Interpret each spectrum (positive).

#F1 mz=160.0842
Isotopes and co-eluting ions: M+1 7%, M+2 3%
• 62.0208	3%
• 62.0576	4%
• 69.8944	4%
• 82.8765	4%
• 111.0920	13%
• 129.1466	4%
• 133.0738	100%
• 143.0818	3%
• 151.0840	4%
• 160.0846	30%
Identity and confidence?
Ion formula probably C7H11N3Na+. Estimated probability 0.73. RT 31 s. Collision energy 35.
Assigned peaks: 111.0920 = C6H11N2+ | 133.0738 = C6H10N2Na+ | 160.0846 = C7H11N3Na+ (precursor)

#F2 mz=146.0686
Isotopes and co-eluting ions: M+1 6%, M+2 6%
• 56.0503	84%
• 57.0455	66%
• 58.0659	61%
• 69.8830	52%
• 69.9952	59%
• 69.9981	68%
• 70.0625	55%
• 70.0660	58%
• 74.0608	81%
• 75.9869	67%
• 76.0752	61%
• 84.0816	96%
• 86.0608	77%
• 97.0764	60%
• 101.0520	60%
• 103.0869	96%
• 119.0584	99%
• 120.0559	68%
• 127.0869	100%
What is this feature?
Ion formula probably C6H9N3Na+. This ion alone may not settle the call. Much of the strong signal is not assigned to this ion. RT 31 s. Collision energy 35.

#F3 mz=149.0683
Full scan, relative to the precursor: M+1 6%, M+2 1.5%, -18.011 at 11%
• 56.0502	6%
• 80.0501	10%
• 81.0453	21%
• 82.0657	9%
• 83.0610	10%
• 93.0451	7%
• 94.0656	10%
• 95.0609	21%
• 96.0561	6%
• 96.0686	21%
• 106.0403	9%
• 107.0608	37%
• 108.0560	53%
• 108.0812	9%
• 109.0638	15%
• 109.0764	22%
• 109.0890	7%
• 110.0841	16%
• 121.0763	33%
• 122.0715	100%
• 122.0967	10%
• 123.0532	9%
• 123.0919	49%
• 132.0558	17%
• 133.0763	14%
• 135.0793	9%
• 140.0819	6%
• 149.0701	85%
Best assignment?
Ion formula probably C6H10N2NaO+. This ion alone may not settle the call. RT 32 s. Collision energy 35.

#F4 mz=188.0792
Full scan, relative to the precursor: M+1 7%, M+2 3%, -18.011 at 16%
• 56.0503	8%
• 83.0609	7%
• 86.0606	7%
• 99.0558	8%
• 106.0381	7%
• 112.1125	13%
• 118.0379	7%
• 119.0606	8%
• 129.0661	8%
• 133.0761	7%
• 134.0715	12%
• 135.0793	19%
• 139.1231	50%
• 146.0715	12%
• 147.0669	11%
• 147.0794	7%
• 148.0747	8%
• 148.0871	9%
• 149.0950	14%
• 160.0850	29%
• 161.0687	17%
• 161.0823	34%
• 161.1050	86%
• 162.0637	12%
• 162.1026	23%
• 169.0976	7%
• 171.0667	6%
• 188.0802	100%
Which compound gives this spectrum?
Ion formula C8H11N3NaO+; adduct and structure open. This ion alone may not settle the call. RT 32 s. Collision energy 35.

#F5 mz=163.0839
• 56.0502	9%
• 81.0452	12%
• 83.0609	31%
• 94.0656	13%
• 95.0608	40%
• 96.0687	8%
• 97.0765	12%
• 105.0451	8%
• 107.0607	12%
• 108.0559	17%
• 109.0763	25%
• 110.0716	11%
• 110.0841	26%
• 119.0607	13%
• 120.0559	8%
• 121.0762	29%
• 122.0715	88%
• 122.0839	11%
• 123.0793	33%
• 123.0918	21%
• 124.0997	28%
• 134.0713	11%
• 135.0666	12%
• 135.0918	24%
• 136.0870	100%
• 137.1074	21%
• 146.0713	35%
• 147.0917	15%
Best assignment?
Low-mass fragments fit 135.0666 C6H7N4+, 134.0713 C7H8N3+, 123.0918 C7H11N2+, 122.0715 C6H8N3+, 121.0762 C7H9N2+, 120.0559 C6H6N3+, 119.0607 C7H7N2+, 110.0716 C5H8N3+, 109.0763 C6H9N2+, 108.0559 C5H6N3+, 107.0607 C6H7N2+, 105.0451 C6H5N2+, 97.0765 C5H9N2+, 95.0608 C5H7N2+, 94.0656 C6H8N+, 83.0609 C4H7N2+, 81.0452 C4H5N2+. The spectrum may be mixed. RT 32 s. Collision energy 35.

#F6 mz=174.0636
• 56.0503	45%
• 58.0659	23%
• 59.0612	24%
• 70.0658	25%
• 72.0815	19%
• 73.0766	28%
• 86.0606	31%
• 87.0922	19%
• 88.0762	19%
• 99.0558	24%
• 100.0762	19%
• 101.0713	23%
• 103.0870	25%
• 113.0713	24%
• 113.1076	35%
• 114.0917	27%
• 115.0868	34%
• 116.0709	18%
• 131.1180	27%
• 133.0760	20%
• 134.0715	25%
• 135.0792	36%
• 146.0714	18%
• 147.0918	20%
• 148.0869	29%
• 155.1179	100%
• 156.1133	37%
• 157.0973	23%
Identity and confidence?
Low-mass fragments fit 134.0715 C7H8N3+, 116.0709 C5H10NO2+, 113.0713 C5H9N2O+, 101.0713 C4H9N2O+, 100.0762 C5H10NO+, 99.0558 C4H7N2O+, 70.0658 C4H8N+. Commonly read as 70.0658 (proline immonium), though other structures fit. The spectrum may be mixed. RT 32 s. Collision energy 35.

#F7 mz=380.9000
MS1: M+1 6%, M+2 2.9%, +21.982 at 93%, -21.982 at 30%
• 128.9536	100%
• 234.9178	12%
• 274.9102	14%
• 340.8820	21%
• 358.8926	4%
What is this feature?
Reads as inorganic or metal-containing ion. Estimated probability 0.80. RT 34 s. Collision energy 35.

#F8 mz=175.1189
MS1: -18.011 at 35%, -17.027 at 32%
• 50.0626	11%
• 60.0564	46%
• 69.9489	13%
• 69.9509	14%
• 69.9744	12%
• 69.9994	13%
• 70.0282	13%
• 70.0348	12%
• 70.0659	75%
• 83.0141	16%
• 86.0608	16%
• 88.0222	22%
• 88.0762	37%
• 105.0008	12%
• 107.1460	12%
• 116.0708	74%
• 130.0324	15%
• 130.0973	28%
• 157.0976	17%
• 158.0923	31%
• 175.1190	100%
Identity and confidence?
Tentatively Arginine, NC(N)=NCCCC(N)C(=O)O (C6H14N4O2, [M+H]+). Class: Carboxylic acids and derivatives. Estimated probability 0.65. RT 36 s. Collision energy 35.
Assigned peaks: 70.0282 = C3H4NO+ | 70.0659 = C4H8N+ | 86.0608 = C4H8NO+ | 88.0762 = C4H10NO+ | 116.0708 = C5H10NO2+ | 130.0973 = C5H12N3O+ | 158.0923 = C6H12N3O2+ | 175.1190 = C6H15N4O2+ (precursor)
Structure candidates for C6H14N4O2 [M+H]+, most likely first: 65% Arginine, NC(N)=NCCCC(N)C(=O)O | 35% other

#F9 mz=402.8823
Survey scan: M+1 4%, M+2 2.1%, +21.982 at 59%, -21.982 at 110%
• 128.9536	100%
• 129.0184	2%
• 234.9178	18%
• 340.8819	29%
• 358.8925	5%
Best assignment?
Reads as inorganic or metal-containing ion. Estimated probability 0.80. RT 37 s. Collision energy 35.

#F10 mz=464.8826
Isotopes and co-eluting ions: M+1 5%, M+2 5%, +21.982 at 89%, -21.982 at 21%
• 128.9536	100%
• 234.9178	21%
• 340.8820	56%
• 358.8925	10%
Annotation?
Reads as inorganic or metal-containing ion. Estimated probability 0.80. RT 37 s. Collision energy 35.

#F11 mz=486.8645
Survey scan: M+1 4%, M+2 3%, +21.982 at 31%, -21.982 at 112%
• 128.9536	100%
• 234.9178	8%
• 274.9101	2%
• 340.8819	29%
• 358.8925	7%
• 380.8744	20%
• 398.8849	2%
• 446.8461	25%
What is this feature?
Reads as inorganic or metal-containing ion. Estimated probability 0.80. RT 37 s. Collision energy 35.

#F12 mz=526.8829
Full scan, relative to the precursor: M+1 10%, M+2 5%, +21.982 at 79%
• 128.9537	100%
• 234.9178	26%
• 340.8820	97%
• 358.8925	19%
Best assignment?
Reads as inorganic or metal-containing ion. Estimated probability 0.80. RT 38 s. Collision energy 35.

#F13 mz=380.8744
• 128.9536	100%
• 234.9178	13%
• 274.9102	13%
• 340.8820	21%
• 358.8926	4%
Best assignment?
Reads as inorganic or metal-containing ion. Estimated probability 0.80. The spectrum may be mixed. RT 38 s. Collision energy 35.

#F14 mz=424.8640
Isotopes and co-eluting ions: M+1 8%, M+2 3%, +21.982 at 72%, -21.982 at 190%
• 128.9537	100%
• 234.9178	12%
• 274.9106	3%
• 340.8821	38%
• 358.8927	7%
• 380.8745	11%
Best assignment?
Reads as inorganic or metal-containing ion. Estimated probability 0.80. RT 38 s. Collision energy 35.

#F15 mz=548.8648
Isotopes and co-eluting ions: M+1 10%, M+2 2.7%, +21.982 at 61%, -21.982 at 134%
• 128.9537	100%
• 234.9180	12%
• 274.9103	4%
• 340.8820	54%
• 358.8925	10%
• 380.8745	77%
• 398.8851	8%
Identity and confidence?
Reads as inorganic or metal-containing ion. Estimated probability 0.80. RT 38 s. Collision energy 35.

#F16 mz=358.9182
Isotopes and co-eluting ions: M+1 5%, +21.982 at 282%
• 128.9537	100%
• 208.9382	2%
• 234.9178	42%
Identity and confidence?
Reads as inorganic or metal-containing ion. Estimated probability 0.80. RT 39 s. Collision energy 35.

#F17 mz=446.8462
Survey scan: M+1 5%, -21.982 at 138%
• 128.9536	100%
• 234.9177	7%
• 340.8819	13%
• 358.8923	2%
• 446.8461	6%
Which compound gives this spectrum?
Reads as inorganic or metal-containing ion. Estimated probability 0.80. RT 39 s. Collision energy 35.

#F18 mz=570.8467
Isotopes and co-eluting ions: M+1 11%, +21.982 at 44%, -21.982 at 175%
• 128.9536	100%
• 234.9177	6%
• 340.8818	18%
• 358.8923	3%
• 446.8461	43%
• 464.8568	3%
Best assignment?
Reads as inorganic or metal-containing ion. Estimated probability 0.80. RT 39 s. Collision energy 35.

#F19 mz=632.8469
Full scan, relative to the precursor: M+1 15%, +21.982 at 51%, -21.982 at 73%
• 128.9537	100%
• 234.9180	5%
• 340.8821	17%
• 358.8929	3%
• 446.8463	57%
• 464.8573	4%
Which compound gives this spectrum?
Reads as inorganic or metal-containing ion. Estimated probability 0.80. RT 39 s. Collision energy 35.

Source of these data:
Organism or sample type: Bacteroides thetaiotaomicron
MS platform: Thermo Q-Exactive HF
Study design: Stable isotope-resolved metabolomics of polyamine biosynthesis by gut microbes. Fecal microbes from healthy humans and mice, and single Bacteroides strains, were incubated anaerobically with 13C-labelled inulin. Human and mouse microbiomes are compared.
Treatment: 13C-labelled inulin tracer
Strain: ATCC 29148
Time: 24 h
Material: microbial cells
Method: HILIC-HRMS
Title: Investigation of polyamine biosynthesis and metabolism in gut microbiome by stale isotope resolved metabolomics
